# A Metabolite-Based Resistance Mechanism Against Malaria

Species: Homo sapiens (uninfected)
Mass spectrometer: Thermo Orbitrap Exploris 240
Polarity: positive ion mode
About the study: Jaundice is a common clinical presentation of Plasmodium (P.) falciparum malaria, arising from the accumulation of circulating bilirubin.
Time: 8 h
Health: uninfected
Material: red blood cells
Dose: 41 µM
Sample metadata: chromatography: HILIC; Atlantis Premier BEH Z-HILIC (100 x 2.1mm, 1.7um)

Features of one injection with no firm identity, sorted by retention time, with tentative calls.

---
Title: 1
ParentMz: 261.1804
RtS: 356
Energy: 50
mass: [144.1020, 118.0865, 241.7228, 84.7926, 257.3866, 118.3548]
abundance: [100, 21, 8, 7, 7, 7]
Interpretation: Fragment formulas: 144.1020 C7H14NO2+, 118.0865 C5H12NO2+. Ion formula C12H25N2O4+; adduct and structure open. Likely class: Carboxylic acids and derivatives. Confidence 0.99.

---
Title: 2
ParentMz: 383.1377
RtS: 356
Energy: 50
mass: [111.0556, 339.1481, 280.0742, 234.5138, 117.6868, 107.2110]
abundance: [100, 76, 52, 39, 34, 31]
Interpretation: Mass differences fit CO2 to 339.1481. Peaks explained: 339.1481 C15H23N4O3S+, 280.0742 C12H14N3O3S+, 111.0556 C5H7N2O+. Tentative composition C16H23N4O5S+. Confidence 0.83.

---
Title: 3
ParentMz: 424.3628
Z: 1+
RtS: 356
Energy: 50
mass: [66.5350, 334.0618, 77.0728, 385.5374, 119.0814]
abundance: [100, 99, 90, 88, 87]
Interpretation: Tentative composition C22H50NO6+. This scan alone may not settle the call. Much of the strong signal is not assigned to this ion.

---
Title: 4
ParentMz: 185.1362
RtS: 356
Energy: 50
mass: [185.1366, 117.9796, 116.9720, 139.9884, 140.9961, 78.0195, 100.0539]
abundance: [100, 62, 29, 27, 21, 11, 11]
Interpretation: Tentative composition C10H18NO2+. What was isolated is the M+1 isotope of that ion. The spectrum may be mixed.

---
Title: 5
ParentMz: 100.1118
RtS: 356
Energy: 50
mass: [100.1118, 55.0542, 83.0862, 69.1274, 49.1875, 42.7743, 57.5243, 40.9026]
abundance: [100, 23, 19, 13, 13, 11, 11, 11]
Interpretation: Mass differences fit NH3 to 83.0862, C2H7N to 55.0542. Main product ions: 83.0862 C6H11+, 55.0542 C4H7+. Ion formula C6H14N+; adduct and structure open.

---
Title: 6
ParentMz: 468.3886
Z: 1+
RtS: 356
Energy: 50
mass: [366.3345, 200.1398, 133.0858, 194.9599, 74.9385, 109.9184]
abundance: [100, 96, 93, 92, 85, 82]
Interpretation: Tentative composition C24H54NO7+. This scan alone may not settle the call.

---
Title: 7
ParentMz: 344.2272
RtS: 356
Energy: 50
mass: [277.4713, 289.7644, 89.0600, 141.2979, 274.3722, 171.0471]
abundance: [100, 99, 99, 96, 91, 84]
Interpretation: Tentative composition C14H34NO8+. Much of the strong signal is not assigned to this ion.

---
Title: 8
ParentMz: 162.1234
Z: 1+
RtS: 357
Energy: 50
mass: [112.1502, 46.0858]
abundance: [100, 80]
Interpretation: Ion formula C6H16N3O2+; adduct and structure open. This scan alone may not settle the call. Much of the strong signal is not assigned to this ion.

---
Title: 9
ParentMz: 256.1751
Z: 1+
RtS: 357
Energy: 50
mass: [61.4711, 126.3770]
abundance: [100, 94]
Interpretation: Ion formula C10H26NO6+; adduct and structure open. Another ion of the same compound would help confirm this. Much of the strong signal is not assigned to this ion.

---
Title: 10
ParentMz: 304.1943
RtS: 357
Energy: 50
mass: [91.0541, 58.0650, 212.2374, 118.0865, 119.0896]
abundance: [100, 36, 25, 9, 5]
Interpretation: Ion formula C14H27N2O5+; adduct and structure open. What was isolated is the M+1 isotope of that ion. Confidence 0.97. The spectrum may be mixed.

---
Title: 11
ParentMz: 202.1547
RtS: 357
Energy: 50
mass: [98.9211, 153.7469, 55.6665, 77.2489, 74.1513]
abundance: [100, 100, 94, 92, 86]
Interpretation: Tentative composition C9H20N3O2+. This scan alone may not settle the call. Much of the strong signal is not assigned to this ion.

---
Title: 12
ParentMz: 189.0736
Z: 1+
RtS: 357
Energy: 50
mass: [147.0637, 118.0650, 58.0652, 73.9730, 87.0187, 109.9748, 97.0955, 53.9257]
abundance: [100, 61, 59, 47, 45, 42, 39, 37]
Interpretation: Mass differences fit C2H2O to 147.0637. Ion formula C11H10NO2+; adduct and structure open. What was isolated is the M+1 isotope of that ion.

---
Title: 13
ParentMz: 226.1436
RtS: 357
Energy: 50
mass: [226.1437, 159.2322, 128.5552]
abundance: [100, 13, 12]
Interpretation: Tentative composition C12H20NO3+. This scan alone may not settle the call.

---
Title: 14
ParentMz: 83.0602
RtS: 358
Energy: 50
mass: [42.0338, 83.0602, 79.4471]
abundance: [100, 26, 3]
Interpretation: Ion formula C4H7N2+; adduct and structure open. This scan alone may not settle the call. Confidence 0.97.

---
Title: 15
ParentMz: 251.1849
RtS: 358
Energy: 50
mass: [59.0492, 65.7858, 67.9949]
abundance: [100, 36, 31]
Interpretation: Tentative composition C12H27O5+. This scan alone may not settle the call. Confidence 0.74.
Chance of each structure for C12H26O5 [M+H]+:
24% Tetrapropylene glycol, CC(O)COC(C)COC(C)COC(C)CO
76% not listed

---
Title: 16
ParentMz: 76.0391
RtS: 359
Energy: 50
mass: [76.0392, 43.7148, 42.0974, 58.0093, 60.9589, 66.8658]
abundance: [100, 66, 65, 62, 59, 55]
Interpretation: Ion formula C2H6NO2+; adduct and structure open. This scan alone may not settle the call. Much of the strong signal is not assigned to this ion.
